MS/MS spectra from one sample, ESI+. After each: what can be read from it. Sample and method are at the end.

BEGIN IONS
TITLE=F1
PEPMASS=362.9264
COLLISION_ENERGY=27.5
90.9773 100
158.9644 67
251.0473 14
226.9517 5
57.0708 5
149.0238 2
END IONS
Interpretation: Likely salt cluster ion: C5H5O10Na6+. tR 645 s.

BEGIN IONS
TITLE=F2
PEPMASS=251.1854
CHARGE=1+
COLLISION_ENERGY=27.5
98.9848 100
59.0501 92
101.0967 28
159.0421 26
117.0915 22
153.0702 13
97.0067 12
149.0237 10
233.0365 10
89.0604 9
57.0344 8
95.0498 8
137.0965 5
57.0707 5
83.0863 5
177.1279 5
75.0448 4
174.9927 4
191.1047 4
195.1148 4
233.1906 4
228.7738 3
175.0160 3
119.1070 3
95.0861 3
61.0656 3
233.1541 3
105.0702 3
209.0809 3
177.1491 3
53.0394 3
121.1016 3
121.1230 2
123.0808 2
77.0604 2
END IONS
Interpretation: Likely formula C12H26O5 ([M+H]+, ion C12H27O5+). tR 640 s.

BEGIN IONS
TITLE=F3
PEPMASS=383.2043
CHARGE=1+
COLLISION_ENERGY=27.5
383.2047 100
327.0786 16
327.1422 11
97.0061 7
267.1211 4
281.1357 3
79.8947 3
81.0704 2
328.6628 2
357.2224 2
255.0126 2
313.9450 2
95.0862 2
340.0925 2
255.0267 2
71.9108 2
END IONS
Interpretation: Composition C18H32NaO7+; not identified further. tR 643 s.

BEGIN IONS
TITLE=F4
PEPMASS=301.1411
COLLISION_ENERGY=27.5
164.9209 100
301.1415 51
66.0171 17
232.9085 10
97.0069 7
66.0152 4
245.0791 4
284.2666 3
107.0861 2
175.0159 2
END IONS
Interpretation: Composition C16H22NaO4+; not identified further. This ion alone may not settle the call. Much of the strong signal is not assigned to this ion. tR 645 s.

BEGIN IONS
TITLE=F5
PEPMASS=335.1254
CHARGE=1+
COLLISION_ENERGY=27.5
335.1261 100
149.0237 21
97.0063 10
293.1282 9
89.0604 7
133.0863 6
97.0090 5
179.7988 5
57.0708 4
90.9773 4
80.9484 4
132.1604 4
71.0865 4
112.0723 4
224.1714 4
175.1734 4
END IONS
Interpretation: Composition C19H20NaO4+; not identified further. This ion alone may not settle the call. tR 639 s.

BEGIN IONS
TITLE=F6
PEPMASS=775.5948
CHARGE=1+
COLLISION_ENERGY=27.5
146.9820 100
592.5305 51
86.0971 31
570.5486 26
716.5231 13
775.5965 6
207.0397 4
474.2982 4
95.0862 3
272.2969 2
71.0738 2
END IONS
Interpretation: Mass differences fit C3H9N to 716.5231. Low-mass fragments fit 86.0971 C5H12N+. No confident formula. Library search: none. tR 641 s.

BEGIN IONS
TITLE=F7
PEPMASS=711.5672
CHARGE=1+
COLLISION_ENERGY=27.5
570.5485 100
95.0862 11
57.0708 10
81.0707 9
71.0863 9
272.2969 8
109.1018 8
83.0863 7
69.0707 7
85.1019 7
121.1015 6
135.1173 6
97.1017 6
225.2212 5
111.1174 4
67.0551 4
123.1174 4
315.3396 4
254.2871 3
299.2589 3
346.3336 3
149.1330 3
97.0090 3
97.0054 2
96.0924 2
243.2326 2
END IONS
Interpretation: Mass differences fit C2H8NO4P to 570.5485. Low-mass fragments fit 135.1173 C10H15+, 121.1015 C9H13+, 109.1018 C8H13+, 97.1017 C7H13+, 95.0862 C7H11+. Formula candidates: C44H75N2O5+, score 0.15. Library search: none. tR 636 s.

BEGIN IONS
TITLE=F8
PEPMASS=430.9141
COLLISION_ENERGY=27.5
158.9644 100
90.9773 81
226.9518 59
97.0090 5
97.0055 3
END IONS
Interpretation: Likely salt cluster ion: C6H6O12Na7+. tR 645 s.

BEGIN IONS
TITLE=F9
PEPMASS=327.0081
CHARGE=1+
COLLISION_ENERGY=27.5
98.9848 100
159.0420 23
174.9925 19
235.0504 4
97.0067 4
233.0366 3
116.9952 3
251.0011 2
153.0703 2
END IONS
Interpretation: Tentative composition C9H19Cl3O4P+. tR 639 s.

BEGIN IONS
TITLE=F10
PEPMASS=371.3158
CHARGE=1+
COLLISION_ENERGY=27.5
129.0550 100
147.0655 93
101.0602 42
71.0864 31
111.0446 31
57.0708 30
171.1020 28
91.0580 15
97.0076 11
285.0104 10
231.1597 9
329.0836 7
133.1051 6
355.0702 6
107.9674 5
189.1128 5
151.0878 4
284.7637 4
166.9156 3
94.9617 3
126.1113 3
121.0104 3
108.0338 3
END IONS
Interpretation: Tentatively Di(2-ethylhexyl) adipate, CCCCC(CC)COC(=O)CCCCC(=O)OCC(CC)CCCC (C22H42O4, [M+H]+). Likely class: Fatty Acyls. tR 645 s.
Peak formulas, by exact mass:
57.0708 = C4H9+
71.0864 = C5H11+
101.0602 = C5H9O2+
111.0446 = C6H7O2+
129.0550 = C6H9O3+
147.0655 = C6H11O4+
171.1020 = C9H15O3+
189.1128 = C9H17O4+
231.1597 = C12H23O4+
Chance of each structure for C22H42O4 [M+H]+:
Di(2-ethylhexyl) adipate, CCCCC(CC)COC(=O)CCCCC(=O)OCC(CC)CCCC, p=0.66
Dioctyl adipate, CCCCCCCCOC(=O)CCCCC(=O)OCCCCCCCC, p=0.08
other, p=0.26

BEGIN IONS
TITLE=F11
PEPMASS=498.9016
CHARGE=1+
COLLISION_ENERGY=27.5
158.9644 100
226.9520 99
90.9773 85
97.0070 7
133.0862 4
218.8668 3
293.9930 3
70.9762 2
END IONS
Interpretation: Likely salt cluster ion: C7H3O10F6Na6+. tR 637 s.

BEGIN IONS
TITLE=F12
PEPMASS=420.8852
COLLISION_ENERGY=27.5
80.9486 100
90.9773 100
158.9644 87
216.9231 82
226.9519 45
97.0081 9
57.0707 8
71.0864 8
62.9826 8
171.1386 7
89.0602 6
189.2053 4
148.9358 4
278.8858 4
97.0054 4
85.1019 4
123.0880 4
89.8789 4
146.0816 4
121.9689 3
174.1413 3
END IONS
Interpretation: Likely inorganic or metal-containing ion. tR 646 s.

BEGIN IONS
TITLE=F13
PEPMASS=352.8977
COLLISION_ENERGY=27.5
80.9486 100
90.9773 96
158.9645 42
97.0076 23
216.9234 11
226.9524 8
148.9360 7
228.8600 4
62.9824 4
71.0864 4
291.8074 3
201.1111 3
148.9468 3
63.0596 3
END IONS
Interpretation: Likely inorganic or metal-containing ion. tR 640 s.

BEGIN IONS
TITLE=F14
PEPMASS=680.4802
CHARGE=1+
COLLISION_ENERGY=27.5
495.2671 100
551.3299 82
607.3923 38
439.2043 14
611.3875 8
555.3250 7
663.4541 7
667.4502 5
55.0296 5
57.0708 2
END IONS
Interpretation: Tentatively Tris(2,4-di-tert-butylphenyl)phosphate, CC(C)(C)c1ccc(OP(=O)(Oc2ccc(C(C)(C)C)cc2C(C)(C)C)Oc2ccc(C(C)(C)C)cc2C(C)(C)C)c(C(C)(C)C)c1 (C42H63O4P, [M+NH4]+). Likely class: Organic phosphoric acids and derivatives. tR 643 s.
Peak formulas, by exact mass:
439.2043 = C26H32O4P+
495.2671 = C30H40O4P+
551.3299 = C34H48O4P+
607.3923 = C38H56O4P+
663.4541 = C42H64O4P+
Chance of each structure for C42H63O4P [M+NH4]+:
Tris(2,4-di-tert-butylphenyl)phosphate, CC(C)(C)c1ccc(OP(=O)(Oc2ccc(C(C)(C)C)cc2C(C)(C)C)Oc2ccc(C(C)(C)C)cc2C(C)(C)C)c(C(C)(C)C)c1, p=0.64
other, p=0.36

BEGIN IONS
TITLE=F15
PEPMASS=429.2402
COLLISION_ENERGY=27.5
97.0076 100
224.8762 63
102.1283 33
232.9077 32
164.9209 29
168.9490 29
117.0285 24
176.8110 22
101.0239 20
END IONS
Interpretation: Low-mass fragments fit 102.1283 C6H16N+, 101.0239 C4H5O3+. No confident formula. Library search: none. tR 637 s.

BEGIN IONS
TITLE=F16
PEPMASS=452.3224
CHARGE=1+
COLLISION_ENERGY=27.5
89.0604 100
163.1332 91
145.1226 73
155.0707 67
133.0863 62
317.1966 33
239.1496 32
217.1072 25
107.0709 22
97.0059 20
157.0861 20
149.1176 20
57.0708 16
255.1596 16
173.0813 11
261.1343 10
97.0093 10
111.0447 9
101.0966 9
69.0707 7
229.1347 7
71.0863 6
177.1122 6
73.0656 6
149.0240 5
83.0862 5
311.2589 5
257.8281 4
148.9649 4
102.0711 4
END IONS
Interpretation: [M+NH4]+ of C22H42O8, probably Bis[2-(2-butoxyethoxy)ethyl] hexandioate, CCCCOCCOCCOC(=O)CCCCC(=O)OCCOCCOCCCC. tR 638 s.
Peak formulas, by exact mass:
57.0708 = C4H9+ (*CCCC)
69.0707 = C5H9+
71.0863 = C5H11+
73.0656 = C4H9O+ (*OCCCC)
83.0862 = C6H11+
89.0604 = C4H9O2+
101.0966 = C6H13O+ (*CCOCCCC)
107.0709 = C4H11O3+
111.0447 = C6H7O2+
133.0863 = C6H13O3+
145.1226 = C8H17O2+ (*CCOCCOCCCC)
149.0240 = C8H5O3+
149.1176 = C7H17O3+
155.0707 = C8H11O3+
157.0861 = C8H13O3+
163.1332 = C8H19O3+ (*OCCOCCOCCCC)
173.0813 = C8H13O4+
177.1122 = C8H17O4+
217.1072 = C10H17O5+
239.1496 = C10H23O6+
311.2589 = C19H35O3+
Chance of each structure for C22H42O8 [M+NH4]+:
Bis[2-(2-butoxyethoxy)ethyl] hexandioate, CCCCOCCOCCOC(=O)CCCCC(=O)OCCOCCOCCCC, p=0.72
other, p=0.28

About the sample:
Sample origin: Homo sapiens
MS platform: Thermo Q Exactive Orbitrap
Strain: TERT-hWA
Treatment: adipogenic differentiation cocktail
Extract: ACN phase
Method: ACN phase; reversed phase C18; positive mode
Time: day 12
Material: Adipocyte spheroids
Data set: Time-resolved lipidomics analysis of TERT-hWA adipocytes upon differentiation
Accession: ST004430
